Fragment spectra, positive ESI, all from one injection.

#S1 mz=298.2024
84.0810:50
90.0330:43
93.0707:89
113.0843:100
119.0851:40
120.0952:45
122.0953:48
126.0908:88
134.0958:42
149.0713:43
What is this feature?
Fragments with one fitting formula: 93.0707 C7H9+, 84.0810 C5H10N+. Possible markers: 84.0810 (lysine or pipecolate immonium). Formula candidates: C16H28NO4+ 0.10. tR 1.3 min.

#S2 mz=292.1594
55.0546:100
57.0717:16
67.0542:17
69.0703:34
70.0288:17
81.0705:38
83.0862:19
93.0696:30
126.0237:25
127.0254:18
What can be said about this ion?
Tentative composition C13H26NO4S+. tR 1.3 min.
Fragment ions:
  m/z 93.0696 C7H9+
  m/z 83.0862 C6H11+
  m/z 81.0705 C6H9+
  m/z 70.0288 C3H4NO+
  m/z 69.0703 C5H9+
  m/z 67.0542 C5H7+
  m/z 55.0546 C4H7+

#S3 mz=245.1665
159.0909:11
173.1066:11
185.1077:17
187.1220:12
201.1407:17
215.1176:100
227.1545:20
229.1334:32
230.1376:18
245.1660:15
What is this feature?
Tentative composition C15H21N2O+. This scan alone may not settle the call. tR 1.3 min.
Fragment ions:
  m/z 245.1660 precursor
  m/z 229.1334 C14H17N2O+
  m/z 227.1545 C15H19N2+
  m/z 215.1176 C13H15N2O+
  m/z 187.1220 C12H15N2+
  m/z 185.1077 C12H13N2+
  m/z 173.1066 C11H13N2+
  m/z 159.0909 C10H11N2+

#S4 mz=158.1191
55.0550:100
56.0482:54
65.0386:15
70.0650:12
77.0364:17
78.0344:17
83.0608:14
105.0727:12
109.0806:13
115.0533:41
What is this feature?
Fragments with one fitting formula: 70.0650 C4H8N+, 55.0550 C4H7+. tR 1.3 min.

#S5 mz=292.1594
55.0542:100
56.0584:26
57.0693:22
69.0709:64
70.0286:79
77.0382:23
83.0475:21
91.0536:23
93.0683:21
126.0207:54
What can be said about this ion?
Fragments with one fitting formula: 70.0286 C3H4NO+, 69.0709 C5H9+, 57.0693 C4H9+, 55.0542 C4H7+. tR 1.3 min.

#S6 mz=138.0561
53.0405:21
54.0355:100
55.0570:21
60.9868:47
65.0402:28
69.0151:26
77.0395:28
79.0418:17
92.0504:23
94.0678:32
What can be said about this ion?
Precursor loses CH2O2 to 92.0504. Fragments with one fitting formula: 92.0504 C6H6N+, 77.0395 C6H5+. tR 1.4 min.

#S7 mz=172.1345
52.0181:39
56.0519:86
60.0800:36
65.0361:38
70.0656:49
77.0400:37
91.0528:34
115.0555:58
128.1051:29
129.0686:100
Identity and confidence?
Fragments with one fitting formula: 70.0656 C4H8N+. Possible markers: 70.0656 (proline immonium). tR 1.5 min.

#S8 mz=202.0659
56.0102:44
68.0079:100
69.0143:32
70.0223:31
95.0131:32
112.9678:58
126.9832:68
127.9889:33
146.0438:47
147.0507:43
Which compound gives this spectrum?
Fragments with one fitting formula: 95.0131 C5H3O2+. tR 1.6 min.

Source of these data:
Organism listed for the study: Marine sponges, algae and tunicates
Study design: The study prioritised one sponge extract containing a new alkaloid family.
Method: UPLC-QTOF MS/MS, Agilent 6545
Extract: n-BuOH partition of EtOH extract
Material: marine sponge n-BuOH extract
Project: Marine Specimens Lab
